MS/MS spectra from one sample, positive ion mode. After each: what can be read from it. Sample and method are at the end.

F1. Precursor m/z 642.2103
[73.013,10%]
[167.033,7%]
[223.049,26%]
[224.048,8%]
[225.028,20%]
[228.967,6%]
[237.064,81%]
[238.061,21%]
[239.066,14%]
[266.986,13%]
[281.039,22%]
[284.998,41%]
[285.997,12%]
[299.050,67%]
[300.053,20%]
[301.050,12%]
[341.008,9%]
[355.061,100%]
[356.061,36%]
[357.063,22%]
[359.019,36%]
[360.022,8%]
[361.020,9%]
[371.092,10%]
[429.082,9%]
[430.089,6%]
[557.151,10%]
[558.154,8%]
Candidate ion formulas, none certain: C34H32N3O10+, score 0.08. Observed at 427 s.

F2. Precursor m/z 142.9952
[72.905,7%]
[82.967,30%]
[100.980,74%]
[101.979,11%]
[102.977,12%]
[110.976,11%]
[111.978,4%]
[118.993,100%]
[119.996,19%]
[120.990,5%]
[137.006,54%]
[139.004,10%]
Reads as chromium adduct ion (CrC7H7+). (p = 0.68). Observed at 13 s.

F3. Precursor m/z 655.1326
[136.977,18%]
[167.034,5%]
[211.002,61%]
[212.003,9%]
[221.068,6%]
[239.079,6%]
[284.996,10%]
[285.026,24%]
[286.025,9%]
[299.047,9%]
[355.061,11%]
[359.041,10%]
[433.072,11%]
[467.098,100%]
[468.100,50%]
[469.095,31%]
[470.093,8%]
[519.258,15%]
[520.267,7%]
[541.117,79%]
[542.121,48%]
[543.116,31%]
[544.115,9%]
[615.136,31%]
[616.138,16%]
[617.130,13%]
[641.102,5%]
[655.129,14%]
Candidate ion formulas, none certain: C19H31N2O23+, score 0.10. Observed at 396 s.

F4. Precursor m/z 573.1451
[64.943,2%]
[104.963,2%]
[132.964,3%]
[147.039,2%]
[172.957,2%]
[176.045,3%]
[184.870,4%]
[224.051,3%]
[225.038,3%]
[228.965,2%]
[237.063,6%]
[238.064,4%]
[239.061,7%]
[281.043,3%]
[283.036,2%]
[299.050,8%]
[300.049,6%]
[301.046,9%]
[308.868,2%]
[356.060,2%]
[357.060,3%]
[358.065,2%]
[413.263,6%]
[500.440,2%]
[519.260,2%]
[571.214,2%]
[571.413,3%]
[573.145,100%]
Unassigned. Observed at 404 s.

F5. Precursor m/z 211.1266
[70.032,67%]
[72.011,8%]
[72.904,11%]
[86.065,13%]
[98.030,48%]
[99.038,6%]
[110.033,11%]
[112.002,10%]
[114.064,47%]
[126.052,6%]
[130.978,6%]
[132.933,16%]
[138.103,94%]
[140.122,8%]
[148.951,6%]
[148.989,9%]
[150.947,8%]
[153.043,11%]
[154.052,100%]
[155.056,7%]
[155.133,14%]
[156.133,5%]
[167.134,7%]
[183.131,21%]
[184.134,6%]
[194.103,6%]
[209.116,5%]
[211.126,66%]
Neutral losses: CO to 183.131. Observed at 114 s.

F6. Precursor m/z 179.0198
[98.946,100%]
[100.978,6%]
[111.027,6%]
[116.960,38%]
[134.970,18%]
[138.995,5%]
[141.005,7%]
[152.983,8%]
Reads as inorganic or metal-containing ion. (p = 0.80). Observed at 17 s.

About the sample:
MS platform: impact HD
Run type: blank
Data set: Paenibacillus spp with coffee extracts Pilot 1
Tags: Paenibacillus, Coffee
Accession: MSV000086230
